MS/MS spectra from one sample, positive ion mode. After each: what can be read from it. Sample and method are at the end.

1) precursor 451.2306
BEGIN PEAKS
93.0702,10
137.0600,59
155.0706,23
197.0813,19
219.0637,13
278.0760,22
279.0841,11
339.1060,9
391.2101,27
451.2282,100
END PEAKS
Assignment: Small ions: 155.0706 C8H11O3+, 137.0600 C8H9O2+, 93.0702 C7H9+. Formula: undetermined. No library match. RT 10.6 min.

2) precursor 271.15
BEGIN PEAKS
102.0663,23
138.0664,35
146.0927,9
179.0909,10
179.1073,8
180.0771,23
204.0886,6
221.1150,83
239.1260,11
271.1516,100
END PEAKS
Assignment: Small ions: 146.0927 C5H12N3O2+, 138.0664 C6H8N3O+, 102.0663 C3H8N3O+. Formula: undetermined. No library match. RT 0.6 min.

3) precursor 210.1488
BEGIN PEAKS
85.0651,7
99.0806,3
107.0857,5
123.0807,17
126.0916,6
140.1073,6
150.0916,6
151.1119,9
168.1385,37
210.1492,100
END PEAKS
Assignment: Small ions: 168.1385 C10H18NO+, 151.1119 C10H15O+, 150.0916 C9H12NO+, 140.1073 C8H14NO+, 126.0916 C7H12NO+, 123.0807 C8H11O+, 107.0857 C8H11+, 99.0806 C6H11O+, 85.0651 C5H9O+. Formula: undetermined. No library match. RT 7.9 min.

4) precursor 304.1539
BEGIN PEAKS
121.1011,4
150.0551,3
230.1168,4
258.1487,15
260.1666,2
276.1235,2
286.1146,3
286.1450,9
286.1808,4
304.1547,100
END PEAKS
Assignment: Small ions: 121.1011 C9H13+. Formula: undetermined. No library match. RT 3.3 min.

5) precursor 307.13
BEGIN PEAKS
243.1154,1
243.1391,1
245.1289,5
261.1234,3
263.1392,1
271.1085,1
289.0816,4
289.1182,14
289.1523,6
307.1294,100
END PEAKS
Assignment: Formula: undetermined. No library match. RT 0.7 min.

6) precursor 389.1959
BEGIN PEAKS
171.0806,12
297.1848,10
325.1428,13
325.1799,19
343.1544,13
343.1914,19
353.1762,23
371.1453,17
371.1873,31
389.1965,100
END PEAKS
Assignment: Formula: undetermined. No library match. RT 6.7 min.

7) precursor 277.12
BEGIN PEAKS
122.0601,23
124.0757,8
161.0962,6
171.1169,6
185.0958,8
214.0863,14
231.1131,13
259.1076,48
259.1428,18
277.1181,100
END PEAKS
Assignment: Small ions: 171.1169 C13H15+, 124.0757 C7H10NO+, 122.0601 C7H8NO+. Formula: undetermined. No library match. RT 3.4 min.

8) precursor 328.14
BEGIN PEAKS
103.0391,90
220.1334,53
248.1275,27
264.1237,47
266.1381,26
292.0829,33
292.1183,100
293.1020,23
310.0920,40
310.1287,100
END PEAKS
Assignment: Small ions: 103.0391 C4H7O3+. Formula: undetermined. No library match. RT 3.0 min.

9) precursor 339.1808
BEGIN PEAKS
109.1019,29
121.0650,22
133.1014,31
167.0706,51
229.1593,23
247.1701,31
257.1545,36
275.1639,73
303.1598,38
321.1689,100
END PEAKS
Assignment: Small ions: 167.0706 C9H11O3+, 133.1014 C10H13+, 121.0650 C8H9O+. Formula: undetermined. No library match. RT 7.5 min.

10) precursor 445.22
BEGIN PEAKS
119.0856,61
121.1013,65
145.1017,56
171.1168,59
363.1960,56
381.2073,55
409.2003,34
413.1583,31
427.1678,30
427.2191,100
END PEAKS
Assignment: Small ions: 171.1168 C13H15+, 121.1013 C9H13+, 119.0856 C9H11+. Formula: undetermined. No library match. RT 7.2 min.

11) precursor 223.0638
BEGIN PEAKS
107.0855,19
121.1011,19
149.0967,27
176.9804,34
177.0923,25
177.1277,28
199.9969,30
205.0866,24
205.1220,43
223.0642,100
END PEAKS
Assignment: Small ions: 107.0855 C8H11+. Formula: undetermined. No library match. RT 8.1 min.

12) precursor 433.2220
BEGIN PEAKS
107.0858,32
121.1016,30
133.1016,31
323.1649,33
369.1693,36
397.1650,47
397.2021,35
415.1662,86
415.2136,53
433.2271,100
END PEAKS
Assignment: Small ions: 133.1016 C10H13+, 121.1016 C9H13+, 107.0858 C8H11+. Formula: undetermined. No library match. RT 7.1 min.

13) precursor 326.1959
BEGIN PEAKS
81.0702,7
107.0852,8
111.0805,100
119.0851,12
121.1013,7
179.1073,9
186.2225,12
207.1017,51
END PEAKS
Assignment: Small ions: 121.1013 C9H13+, 111.0805 C7H11O+, 107.0852 C8H11+, 81.0702 C6H9+. Formula: undetermined. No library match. RT 9.8 min.

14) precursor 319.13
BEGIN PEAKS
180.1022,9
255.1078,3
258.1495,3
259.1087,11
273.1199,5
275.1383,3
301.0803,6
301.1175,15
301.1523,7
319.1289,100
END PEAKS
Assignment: Formula: undetermined. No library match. RT 2.4 min.

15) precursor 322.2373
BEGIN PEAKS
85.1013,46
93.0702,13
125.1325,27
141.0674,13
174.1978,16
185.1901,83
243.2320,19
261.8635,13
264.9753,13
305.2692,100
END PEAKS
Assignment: Small ions: 125.1325 C9H17+, 93.0702 C7H9+, 85.1013 C6H13+. Formula: undetermined. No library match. RT 10.4 min.

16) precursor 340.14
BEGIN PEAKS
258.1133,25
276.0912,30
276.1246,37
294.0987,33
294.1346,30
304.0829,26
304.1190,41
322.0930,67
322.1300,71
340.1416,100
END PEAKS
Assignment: Formula: undetermined. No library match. RT 3.0 min.

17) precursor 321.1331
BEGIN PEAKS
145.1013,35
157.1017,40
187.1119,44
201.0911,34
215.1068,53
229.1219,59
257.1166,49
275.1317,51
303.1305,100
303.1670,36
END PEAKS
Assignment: Small ions: 157.1017 C12H13+. Formula: undetermined. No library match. RT 3.7 min.

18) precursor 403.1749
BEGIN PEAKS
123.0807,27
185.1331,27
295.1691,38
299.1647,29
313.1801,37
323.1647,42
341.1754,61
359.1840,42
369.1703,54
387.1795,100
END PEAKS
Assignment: Likely metal adduct ion. RT 7.0 min.

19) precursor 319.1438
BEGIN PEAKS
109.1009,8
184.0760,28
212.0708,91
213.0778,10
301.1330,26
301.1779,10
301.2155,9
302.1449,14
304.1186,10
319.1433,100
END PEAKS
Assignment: Small ions: 109.1009 C8H13+. Formula: undetermined. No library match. RT 10.2 min.

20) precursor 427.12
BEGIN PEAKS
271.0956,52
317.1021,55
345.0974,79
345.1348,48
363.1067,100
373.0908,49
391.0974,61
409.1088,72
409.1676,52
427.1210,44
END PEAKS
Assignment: Formula: undetermined. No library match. RT 2.9 min.

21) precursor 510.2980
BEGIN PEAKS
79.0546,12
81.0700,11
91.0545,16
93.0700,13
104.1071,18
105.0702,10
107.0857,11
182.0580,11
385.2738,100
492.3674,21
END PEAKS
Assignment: Small ions: 107.0857 C8H11+, 105.0702 C8H9+, 104.1071 C5H14NO+, 93.0700 C7H9+, 91.0545 C7H7+, 81.0700 C6H9+, 79.0546 C6H7+. Possible markers: 104.1071 (choline), 91.0545 (benzyl or tropylium). Formula: undetermined. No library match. RT 9.9 min.

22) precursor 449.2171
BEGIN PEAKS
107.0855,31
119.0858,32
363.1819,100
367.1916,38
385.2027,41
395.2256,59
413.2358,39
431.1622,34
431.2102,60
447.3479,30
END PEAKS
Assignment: Small ions: 119.0858 C9H11+, 107.0855 C8H11+. Formula: undetermined. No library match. RT 6.7 min.

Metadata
Source given for the study: environmental samples
Acquired on: Q Exactive
Method: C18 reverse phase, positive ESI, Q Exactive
Material: seawater dissolved organic matter
Extract: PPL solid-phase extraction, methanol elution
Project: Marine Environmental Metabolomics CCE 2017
